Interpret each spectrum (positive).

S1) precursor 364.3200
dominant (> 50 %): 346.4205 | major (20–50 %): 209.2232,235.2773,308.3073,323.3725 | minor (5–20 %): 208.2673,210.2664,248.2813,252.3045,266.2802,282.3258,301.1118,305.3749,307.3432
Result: Best ion formula, uncertain: C23H42NO2+. tR 2009 s.

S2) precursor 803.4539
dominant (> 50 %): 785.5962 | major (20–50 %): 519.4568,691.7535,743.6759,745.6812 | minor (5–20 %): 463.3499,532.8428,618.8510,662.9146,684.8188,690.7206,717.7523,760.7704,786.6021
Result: Best ion formula, uncertain: C42H68NaO13+. tR 2017 s.

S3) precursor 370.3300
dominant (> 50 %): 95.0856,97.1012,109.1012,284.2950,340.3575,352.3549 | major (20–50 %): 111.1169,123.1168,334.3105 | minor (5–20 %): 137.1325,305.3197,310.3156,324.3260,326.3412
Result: C22H44NO3+; most likely C22H43NO3 as [M+H]+. No structure assigned. Estimated probability 0.81. tR 2026 s.
Peak assignments: 334.3105 = C22H40NO+ loss of 2 H2O; 326.3412 = C21H44NO+ loss of CO2; 324.3260 = C21H42NO+ loss of CH2O2; 284.2950 = C18H38NO+ loss of C4H6O2; 137.1325 = C10H17+; 123.1168 = C9H15+; 111.1169 = C8H15+; 109.1012 = C8H13+; 97.1012 = C7H13+; 95.0856 = C7H11+

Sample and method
Organism or sample type: Homo sapiens
Acquired on: LTQ Orbitrap Velos
Treatment: mock infection
Time: 48 h
Material: primary human airway epithelial cells
Method: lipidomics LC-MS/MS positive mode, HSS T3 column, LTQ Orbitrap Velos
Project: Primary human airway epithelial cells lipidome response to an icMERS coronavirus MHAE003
